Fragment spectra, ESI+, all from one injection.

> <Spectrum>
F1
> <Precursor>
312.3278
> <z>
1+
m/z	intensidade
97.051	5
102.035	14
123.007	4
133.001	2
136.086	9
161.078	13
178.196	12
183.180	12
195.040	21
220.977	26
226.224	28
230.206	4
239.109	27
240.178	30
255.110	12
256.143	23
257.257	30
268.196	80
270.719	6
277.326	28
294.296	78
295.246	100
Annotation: Best ion formula, uncertain: C20H42NO+. This scan alone may not settle the call. Some main peaks are unassigned, so the spectrum may be mixed. Elutes at 807 s.

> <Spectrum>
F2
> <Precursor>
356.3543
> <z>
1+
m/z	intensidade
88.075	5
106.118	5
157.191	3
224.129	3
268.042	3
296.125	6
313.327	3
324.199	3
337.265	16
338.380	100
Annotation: Composition C22H46NO2+; not identified further. Some main peaks are unassigned, so the spectrum may be mixed. Elutes at 808 s.

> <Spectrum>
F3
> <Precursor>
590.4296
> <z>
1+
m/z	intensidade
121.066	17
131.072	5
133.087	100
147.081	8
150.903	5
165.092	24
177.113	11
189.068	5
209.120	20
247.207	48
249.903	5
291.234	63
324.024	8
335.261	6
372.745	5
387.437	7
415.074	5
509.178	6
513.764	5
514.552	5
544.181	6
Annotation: [M+NH4]+ of C31H56O9; a weak lead is CCCCCCCCCc1ccc(OCCOCCOCCOCCOCCOCCOCCOCCO)cc1 or something close to it. Estimated probability 0.52. Elutes at 811 s.
Structure candidates for C31H56O9 [M+NH4]+, most likely first: CCCCCCCCCc1ccc(OCCOCCOCCOCCOCCOCCOCCOCCO)cc1: 0.33; CCC(C)CCC(CC)c1ccc(OCCOCCOCCOCCOCCOCCOCCOCCO)cc1: 0.04; CCCCCCC(C)(C)c1ccc(OCCOCCOCCOCCOCCOCCOCCOCCO)cc1: 0.04; CCCCC(CCCC)c1ccc(OCCOCCOCCOCCOCCOCCOCCOCCO)cc1: 0.03; other: 0.56

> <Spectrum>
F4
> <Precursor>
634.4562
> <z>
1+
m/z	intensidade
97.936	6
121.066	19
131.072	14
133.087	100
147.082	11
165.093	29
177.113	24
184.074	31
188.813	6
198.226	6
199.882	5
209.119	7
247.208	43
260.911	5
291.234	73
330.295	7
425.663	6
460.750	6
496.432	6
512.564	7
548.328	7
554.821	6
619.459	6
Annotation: Small ions: 165.093 C10H13O2+, 133.087 C6H13O3+, 131.072 C6H11O3+. Ranked ion formulas (unconfirmed): C33H64NO10+ (66% of fragment height). Elutes at 812 s.

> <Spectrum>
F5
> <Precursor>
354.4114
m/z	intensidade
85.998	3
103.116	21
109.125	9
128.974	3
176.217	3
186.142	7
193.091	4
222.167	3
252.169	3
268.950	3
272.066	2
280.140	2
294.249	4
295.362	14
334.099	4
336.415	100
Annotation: Best ion formula, uncertain: C24H52N+. This scan alone may not settle the call. Some main peaks are unassigned, so the spectrum may be mixed. Elutes at 814 s.

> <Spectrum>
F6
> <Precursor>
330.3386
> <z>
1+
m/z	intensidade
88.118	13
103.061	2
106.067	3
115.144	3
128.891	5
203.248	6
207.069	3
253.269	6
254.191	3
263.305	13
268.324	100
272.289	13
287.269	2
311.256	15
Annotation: Best ion formula, uncertain: C20H44NO2+. Some main peaks are unassigned, so the spectrum may be mixed. Elutes at 816 s.

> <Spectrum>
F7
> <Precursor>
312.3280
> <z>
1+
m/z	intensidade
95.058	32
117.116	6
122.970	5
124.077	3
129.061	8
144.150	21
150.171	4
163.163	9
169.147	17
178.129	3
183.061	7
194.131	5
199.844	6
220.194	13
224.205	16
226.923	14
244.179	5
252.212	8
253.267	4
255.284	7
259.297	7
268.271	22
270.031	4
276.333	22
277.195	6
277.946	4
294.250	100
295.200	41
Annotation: Best ion formula, uncertain: C20H42NO+. This scan alone may not settle the call. Some main peaks are unassigned, so the spectrum may be mixed. Elutes at 816 s.

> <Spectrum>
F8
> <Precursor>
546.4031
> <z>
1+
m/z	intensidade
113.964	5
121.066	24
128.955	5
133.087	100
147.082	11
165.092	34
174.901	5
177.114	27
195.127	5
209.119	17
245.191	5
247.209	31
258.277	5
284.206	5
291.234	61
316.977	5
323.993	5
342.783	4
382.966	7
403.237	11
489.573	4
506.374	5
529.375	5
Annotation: [M+NH4]+ of C29H52O8; a weak lead is CCCCCCCCCc1ccc(OCCOCCOCCOCCOCCOCCOCCO)cc1 or something close to it. Estimated probability 0.51. Elutes at 819 s.
Structure candidates for C29H52O8 [M+NH4]+, most likely first: CCCCCCCCCc1ccc(OCCOCCOCCOCCOCCOCCOCCO)cc1: 0.21; CCCCCCC(C)(C)c1ccc(OCCOCCOCCOCCOCCOCCOCCO)cc1: 0.17; other: 0.62

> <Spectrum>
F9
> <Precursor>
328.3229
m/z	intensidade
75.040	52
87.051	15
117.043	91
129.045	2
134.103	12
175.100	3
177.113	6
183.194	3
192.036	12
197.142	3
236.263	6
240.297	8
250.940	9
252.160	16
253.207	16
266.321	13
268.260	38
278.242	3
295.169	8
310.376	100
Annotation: Composition C20H42NO2+; not identified further. Some main peaks are unassigned, so the spectrum may be mixed. Elutes at 819 s.

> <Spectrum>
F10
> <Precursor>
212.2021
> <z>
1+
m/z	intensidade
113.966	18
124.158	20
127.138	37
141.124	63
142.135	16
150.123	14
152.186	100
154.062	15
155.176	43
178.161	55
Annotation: Best ion formula, uncertain: C13H26NO+. Some main peaks are unassigned, so the spectrum may be mixed. Elutes at 823 s.

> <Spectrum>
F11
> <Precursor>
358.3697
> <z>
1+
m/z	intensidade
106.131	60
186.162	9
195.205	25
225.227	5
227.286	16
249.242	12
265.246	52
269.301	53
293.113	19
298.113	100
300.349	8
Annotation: Best ion formula, uncertain: C22H48NO2+. Elutes at 824 s.

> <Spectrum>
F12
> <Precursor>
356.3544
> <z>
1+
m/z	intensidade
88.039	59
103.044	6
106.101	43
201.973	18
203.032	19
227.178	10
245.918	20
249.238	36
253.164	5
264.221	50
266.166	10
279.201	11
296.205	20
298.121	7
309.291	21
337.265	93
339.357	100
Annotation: Best ion formula, uncertain: C22H46NO2+. Elutes at 829 s.

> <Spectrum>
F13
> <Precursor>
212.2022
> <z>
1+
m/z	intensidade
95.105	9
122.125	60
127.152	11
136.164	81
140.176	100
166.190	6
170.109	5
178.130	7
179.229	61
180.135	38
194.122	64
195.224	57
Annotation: Best ion formula, uncertain: C13H26NO+. Some main peaks are unassigned, so the spectrum may be mixed. Elutes at 833 s.

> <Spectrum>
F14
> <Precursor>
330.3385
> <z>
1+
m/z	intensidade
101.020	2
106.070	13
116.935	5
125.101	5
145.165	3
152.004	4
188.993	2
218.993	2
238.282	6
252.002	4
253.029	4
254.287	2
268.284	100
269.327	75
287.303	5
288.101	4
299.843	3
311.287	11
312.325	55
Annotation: Composition C20H44NO2+; not identified further. This scan alone may not settle the call. Elutes at 837 s.

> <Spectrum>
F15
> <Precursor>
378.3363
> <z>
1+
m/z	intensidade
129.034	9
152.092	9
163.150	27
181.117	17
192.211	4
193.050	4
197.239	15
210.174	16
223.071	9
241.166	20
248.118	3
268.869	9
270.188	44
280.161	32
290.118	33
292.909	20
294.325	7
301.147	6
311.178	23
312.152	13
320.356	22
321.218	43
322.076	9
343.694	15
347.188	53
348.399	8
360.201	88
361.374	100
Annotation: Composition C22H45NNaO2+; not identified further. This ion alone may not settle the call. Some main peaks are unassigned, so the spectrum may be mixed. Elutes at 838 s.

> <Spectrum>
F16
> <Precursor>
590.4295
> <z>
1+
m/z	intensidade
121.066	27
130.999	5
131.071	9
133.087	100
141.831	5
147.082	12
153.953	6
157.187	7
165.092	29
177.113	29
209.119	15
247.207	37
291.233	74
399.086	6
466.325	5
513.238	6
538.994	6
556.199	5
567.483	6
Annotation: [M+NH4]+ of C31H56O9; a weak lead is CCCCCCCCCc1ccc(OCCOCCOCCOCCOCCOCCOCCOCCO)cc1 or something close to it. Estimated probability 0.52. Elutes at 838 s.
Structure candidates for C31H56O9 [M+NH4]+, most likely first: CCCCCCCCCc1ccc(OCCOCCOCCOCCOCCOCCOCCOCCO)cc1: 0.34; CCC(C)CCC(CC)c1ccc(OCCOCCOCCOCCOCCOCCOCCOCCO)cc1: 0.04; CCCCCCC(C)(C)c1ccc(OCCOCCOCCOCCOCCOCCOCCOCCO)cc1: 0.04; CCCCC(CCCC)c1ccc(OCCOCCOCCOCCOCCOCCOCCOCCO)cc1: 0.03; other: 0.55

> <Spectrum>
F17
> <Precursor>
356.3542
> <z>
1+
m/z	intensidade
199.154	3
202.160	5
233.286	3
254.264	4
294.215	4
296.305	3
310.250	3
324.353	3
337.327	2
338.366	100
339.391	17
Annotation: Composition C22H46NO2+; not identified further. Some main peaks are unassigned, so the spectrum may be mixed. Elutes at 839 s.

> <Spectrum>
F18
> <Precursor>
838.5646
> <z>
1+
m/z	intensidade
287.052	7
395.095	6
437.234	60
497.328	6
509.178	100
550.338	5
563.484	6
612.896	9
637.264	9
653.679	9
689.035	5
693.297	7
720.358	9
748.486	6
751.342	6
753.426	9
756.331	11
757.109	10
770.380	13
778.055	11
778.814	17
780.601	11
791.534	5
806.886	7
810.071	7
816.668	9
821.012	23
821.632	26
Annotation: Best ion formula, uncertain: C46H81NO10P+. This scan alone may not settle the call. Some main peaks are unassigned, so the spectrum may be mixed. Elutes at 840 s.

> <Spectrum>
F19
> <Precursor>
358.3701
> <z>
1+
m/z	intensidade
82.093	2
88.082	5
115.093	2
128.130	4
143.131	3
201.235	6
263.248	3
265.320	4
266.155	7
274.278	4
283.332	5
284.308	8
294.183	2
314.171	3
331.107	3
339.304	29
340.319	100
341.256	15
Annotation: Best ion formula, uncertain: C22H48NO2+. Elutes at 844 s.

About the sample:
Sample origin: Homo sapiens
Acquired on: LTQ Orbitrap Velos
Study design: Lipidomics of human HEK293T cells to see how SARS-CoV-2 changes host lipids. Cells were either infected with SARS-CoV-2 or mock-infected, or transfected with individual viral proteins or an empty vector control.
This injection: strain: HEK293T; material: cells; time: 48 h; treatment: viral protein E plasmid
Data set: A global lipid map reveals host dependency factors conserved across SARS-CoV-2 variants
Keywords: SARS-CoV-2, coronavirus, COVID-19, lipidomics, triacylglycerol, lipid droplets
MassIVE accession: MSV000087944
